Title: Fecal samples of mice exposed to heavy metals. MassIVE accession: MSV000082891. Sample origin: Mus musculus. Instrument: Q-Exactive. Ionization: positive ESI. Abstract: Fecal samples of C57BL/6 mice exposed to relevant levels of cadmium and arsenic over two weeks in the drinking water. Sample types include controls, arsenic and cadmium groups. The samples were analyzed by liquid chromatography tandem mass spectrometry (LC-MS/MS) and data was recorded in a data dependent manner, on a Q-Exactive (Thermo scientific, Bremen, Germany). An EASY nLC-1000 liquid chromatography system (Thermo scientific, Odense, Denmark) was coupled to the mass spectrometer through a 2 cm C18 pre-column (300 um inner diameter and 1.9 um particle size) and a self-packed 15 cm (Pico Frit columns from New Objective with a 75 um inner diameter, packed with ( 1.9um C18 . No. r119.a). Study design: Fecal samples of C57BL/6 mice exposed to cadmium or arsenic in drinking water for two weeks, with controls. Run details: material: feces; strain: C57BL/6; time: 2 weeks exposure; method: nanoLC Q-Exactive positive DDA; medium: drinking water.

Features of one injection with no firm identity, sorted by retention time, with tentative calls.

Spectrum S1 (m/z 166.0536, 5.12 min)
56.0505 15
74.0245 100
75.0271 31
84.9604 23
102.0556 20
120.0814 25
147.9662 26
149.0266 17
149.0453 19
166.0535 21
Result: [M+H]+ of C5H11NO3S; probably Methionine sulfoxide, C[S+]([O-])CCC(N)C(=O)O or a near isomer.

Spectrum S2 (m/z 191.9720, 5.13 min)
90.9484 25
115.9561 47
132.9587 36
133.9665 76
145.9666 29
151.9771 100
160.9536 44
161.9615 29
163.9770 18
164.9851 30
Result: Likely inorganic or metal-containing ion.

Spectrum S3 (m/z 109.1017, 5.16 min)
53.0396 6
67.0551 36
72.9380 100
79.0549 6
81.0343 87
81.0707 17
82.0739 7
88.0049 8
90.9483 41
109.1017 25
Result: Ion formula probably C8H13+. The call may need more than this one scan. Much of the strong signal is not assigned to this ion.

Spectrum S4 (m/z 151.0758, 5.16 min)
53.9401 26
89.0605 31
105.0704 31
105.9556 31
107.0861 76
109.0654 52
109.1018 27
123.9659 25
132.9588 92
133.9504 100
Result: Ion C9H11O2+, likely [M+H]+ of C9H10O2; structure open.

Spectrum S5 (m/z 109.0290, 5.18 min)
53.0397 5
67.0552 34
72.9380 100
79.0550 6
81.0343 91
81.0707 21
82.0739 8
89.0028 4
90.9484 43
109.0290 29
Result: Composition C6H5O2+; not identified further. Much of the strong signal is not assigned to this ion.

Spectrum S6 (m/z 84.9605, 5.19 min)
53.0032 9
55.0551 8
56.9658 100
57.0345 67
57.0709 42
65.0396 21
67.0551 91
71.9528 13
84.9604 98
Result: Neutral losses: CO to 56.9658. Formula: undetermined. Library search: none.

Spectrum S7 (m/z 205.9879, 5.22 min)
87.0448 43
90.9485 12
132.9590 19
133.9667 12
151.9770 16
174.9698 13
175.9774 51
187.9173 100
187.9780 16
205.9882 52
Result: Likely inorganic or metal-containing ion.

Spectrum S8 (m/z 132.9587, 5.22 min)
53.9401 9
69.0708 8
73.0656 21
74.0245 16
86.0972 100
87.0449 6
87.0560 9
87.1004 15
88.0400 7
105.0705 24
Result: Formula: undetermined. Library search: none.

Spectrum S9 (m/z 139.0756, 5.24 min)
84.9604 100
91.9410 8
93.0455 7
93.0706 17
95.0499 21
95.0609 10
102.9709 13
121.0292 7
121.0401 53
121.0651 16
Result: Ion C8H11O2+, likely [M+H]+ of C8H10O2; structure open. Much of the strong signal is not assigned to this ion.

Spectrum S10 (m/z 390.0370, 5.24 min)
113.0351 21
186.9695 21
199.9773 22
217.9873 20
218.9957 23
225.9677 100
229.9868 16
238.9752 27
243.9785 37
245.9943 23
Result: Likely inorganic or metal-containing ion.

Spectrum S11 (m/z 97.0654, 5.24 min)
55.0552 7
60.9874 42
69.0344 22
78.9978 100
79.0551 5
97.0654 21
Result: Ion formula probably C6H9O+. The call may need more than this one scan.

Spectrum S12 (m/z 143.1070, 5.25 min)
55.0552 80 C4H7+ (loss of C4H8O2)
69.0708 96 C5H9+ (loss of C3H6O2)
80.9404 24
83.0863 91 C6H11+ (loss of C2H4O2)
97.0655 51 C6H9O+ (loss of C2H6O)
97.1019 100 C7H13+ (loss of CH2O2)
107.0862 23 C8H11+ (loss of 2 H2O)
125.0715 29
125.0966 41 C8H13O+ (loss of H2O)
143.1070 27 C8H15O2+ (precursor)
Result: Ion C8H15O2+, likely [M+H]+ of C8H14O2; structure open.

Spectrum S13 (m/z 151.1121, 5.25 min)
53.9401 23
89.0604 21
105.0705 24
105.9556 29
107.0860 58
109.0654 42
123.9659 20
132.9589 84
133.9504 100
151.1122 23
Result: Composition C10H15O+; not identified further. Much of the strong signal is not assigned to this ion.

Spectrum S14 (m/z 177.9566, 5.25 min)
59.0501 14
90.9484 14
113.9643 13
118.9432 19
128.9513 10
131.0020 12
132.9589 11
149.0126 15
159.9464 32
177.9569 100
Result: Likely inorganic or metal-containing ion.

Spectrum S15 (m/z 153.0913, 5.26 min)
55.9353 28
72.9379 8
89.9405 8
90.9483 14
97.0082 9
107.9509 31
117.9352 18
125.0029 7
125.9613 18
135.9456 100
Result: Composition C9H13O2+; not identified further. Another ion of the same compound would help confirm this. Much of the strong signal is not assigned to this ion.
